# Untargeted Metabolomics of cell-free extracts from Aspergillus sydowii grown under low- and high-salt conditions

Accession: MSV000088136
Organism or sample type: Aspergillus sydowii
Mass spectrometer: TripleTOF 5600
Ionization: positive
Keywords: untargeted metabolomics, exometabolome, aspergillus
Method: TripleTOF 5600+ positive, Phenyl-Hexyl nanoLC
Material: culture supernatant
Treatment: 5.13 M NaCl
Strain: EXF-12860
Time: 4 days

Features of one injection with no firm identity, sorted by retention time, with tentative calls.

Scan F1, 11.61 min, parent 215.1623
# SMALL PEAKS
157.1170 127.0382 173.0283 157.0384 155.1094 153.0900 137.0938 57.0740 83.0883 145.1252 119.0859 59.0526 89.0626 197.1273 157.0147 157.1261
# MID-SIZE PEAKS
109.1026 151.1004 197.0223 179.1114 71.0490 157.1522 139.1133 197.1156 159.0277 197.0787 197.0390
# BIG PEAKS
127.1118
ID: Tentative composition C12H23O3+. A better scan would help confirm this.
Fragment ions: 153.0900 C9H13O2+; 139.1133 C9H15O+; 127.1118 C8H15O+; 109.1026 C8H13+; 71.0490 C4H7O+

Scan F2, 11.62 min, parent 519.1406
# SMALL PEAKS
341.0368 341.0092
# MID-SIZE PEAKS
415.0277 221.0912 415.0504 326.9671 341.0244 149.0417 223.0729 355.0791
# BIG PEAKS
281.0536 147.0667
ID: Likely siloxane background ion.

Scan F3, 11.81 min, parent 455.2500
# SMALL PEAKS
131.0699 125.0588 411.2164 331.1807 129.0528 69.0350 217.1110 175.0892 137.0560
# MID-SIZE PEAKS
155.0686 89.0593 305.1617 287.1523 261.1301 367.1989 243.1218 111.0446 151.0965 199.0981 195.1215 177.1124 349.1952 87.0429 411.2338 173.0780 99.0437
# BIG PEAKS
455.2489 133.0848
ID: Likely formula C20H38O11 ([M+H]+, ion C20H39O11+).
Fragment ions: 455.2489 precursor; 367.1989 C16H31O9+; 305.1617 C14H25O7+; 243.1218 C12H19O5+; 199.0981 C10H15O4+; 195.1215 C8H19O5+; 177.1124 C8H17O4+; 151.0965 C6H15O4+; 133.0848 C6H13O3+; 131.0699 C6H11O3+; 125.0588 C7H9O2+; 111.0446 C6H7O2+; 99.0437 C5H7O2+; 89.0593 C4H9O2+; 87.0429 C4H7O2+; 69.0350 C4H5O+

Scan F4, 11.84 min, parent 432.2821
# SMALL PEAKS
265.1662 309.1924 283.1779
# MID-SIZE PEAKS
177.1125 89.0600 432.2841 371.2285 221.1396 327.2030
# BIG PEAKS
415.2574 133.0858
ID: Likely Nonaethylene glycol, OCCOCCOCCOCCOCCOCCOCCOCCOCCO (C18H38O10, [M+NH4]+).
Chance of each structure for C18H38O10 [M+NH4]+: Nonaethylene glycol, OCCOCCOCCOCCOCCOCCOCCOCCOCCO (86%); not listed (14%)
Fragment ions: 432.2841 precursor; 415.2574 C18H39O10+; 371.2285 C16H35O9+ (*OCCOCCOCCOCCOCCOCCOCCOCCO); 327.2030 C14H31O8+ (*OCCOCCOCCOCCOCCOCCOCCO); 221.1396 C10H21O5+ (*CCOCCOCCOCCOCCO); 177.1125 C8H17O4+ (*CCOCCOCCOCCO); 133.0858 C6H13O3+ (*CCOCCOCCO); 89.0600 C4H9O2+ (*CCOCCO)

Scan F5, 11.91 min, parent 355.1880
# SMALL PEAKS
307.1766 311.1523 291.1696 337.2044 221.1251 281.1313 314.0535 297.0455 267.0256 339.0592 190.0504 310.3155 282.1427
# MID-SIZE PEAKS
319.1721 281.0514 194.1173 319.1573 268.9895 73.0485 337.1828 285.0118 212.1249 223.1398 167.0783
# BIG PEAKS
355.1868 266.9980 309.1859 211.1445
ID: Tentative composition C17H27N2O6+. A better scan would help confirm this.

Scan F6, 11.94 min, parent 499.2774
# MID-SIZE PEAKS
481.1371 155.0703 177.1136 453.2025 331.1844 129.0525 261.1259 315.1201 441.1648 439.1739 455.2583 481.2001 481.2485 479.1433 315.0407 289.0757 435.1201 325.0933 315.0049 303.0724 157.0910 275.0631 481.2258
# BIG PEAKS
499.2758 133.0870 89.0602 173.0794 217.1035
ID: Tentative composition C22H43O12+.

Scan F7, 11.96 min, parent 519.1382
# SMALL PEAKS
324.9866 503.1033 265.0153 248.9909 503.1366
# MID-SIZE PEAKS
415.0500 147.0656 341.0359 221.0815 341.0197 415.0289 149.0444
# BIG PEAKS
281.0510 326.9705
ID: Likely siloxane background ion. A better scan would help confirm this.

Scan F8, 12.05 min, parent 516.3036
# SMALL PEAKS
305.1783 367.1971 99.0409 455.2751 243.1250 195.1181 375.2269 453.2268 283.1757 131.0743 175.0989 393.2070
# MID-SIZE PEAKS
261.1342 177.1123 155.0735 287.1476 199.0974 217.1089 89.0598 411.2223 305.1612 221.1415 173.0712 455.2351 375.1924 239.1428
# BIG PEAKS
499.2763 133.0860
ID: Likely formula C22H42O12 ([M+NH4]+, ion C22H46NO12+). A better scan would help confirm this.
Chance of each structure for C22H42O12 [M+NH4]+: OCCOCCOCCOCCOC1COC2C(OCCOCCOCCOCCO)COC12 (41%); O=C(CCCCC(=O)OCCOCCOCCOCCO)OCCOCCOCCOCCO (5%); not listed (54%)
Fragment ions: 499.2763 C22H43O12+; 411.2223 C18H35O10+; 367.1971 C16H31O9+; 261.1342 C12H21O6+; 239.1428 C17H19O+; 217.1089 C10H17O5+; 199.0974 C10H15O4+; 177.1123 C8H17O4+; 133.0860 C6H13O3+; 89.0598 C4H9O2+

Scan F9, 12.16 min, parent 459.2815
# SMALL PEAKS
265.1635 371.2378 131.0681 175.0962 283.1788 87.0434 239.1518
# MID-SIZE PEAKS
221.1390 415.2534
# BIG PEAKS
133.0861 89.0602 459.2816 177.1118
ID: Likely decaethylene glycol, OCCOCCOCCOCCOCCOCCOCCOCCOCCOCCO (C20H42O11, [M+H]+). Class: Organooxygen compounds.
Chance of each structure for C20H42O11 [M+H]+: decaethylene glycol, OCCOCCOCCOCCOCCOCCOCCOCCOCCOCCO (88%); not listed (12%)
Fragment ions: 459.2816 precursor; 415.2534 C18H39O10+; 265.1635 C12H25O6+ (*CCOCCOCCOCCOCCOCCO); 221.1390 C10H21O5+ (*CCOCCOCCOCCOCCO); 177.1118 C8H17O4+ (*CCOCCOCCOCCO); 133.0861 C6H13O3+ (*CCOCCOCCO); 89.0602 C4H9O2+ (*CCOCCO)

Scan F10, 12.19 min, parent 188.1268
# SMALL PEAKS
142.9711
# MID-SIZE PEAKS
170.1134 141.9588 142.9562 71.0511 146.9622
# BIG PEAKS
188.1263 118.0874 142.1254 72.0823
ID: Likely formula C9H17NO3 ([M+H]+, ion C9H18NO3+). A better scan would help confirm this.
Chance of each structure for C9H17NO3 [M+H]+: 8-amino-7-oxononanoic acid, CC(N)C(=O)CCCCCC(=O)O (23%); not listed (77%)
Fragment ions: 188.1263 precursor; 118.0874 C5H12NO2+; 72.0823 C4H10N+; 71.0511 C4H7O+

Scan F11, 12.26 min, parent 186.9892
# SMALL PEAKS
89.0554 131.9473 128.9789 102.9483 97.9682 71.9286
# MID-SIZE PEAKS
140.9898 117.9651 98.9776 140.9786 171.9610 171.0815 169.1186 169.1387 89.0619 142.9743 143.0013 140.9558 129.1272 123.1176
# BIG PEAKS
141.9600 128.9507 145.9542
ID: Likely inorganic or metal-containing ion.

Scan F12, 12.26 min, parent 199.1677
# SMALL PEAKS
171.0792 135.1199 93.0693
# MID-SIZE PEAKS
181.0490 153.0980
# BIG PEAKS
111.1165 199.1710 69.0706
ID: Likely formula C12H22O2 ([M+H]+, ion C12H23O2+).
Chance of each structure: 1-Octen-3-yl butyrate, C=CC(CCCCC)OC(=O)CCC as [M+H]+ (7%); CC(C)C(=O)OCC(C)(C)C(O)C(C)C as [M+H-H2O]+ (4%); not listed (89%)
Fragment ions: 199.1710 precursor; 111.1165 C8H15+; 69.0706 C5H9+

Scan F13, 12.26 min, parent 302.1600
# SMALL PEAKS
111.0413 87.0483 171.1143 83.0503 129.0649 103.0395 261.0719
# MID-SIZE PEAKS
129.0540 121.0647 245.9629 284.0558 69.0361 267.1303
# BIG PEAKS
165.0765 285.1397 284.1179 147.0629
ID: Tentative composition C14H24NO6+. This ion alone may not settle the call.
Fragment ions: 165.0765 C6H13O5+; 129.0540 C6H9O3+; 121.0647 C8H9O+

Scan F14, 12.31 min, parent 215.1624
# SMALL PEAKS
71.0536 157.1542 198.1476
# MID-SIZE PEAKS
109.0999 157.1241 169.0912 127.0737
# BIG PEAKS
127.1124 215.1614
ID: Likely formula C12H22O3 ([M+H]+, ion C12H23O3+).
Chance of each structure for C12H22O3 [M+H]+: (3-methyloxiran-2-yl)methyl octanoate, CCCCCCCC(=O)OCC1OC1C (18%); CCCCCCCC(=O)OCC=CCO (in silico) (3%); not listed (79%)
Fragment ions: 157.1241 C9H17O2+; 127.1124 C8H15O+; 127.0737 C7H11O2+; 109.0999 C8H13+

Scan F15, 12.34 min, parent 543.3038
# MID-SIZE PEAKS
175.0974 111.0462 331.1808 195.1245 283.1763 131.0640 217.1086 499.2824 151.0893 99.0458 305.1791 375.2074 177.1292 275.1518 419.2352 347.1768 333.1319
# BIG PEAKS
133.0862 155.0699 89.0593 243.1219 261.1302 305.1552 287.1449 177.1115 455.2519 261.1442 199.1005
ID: Likely formula C24H46O13 ([M+H]+, ion C24H47O13+).
Fragment ions: 455.2519 C20H39O11+; 287.1449 C21H19O+; 283.1763 C12H27O7+; 275.1518 C13H23O6+; 261.1302 C19H17O+; 243.1219 C12H19O5+; 217.1086 C10H17O5+; 195.1245 C8H19O5+; 177.1292 C12H17O+; 177.1115 C8H17O4+; 175.0974 C8H15O4+; 155.0699 C8H11O3+; 133.0862 C6H13O3+; 99.0458 C5H7O2+; 89.0593 C4H9O2+
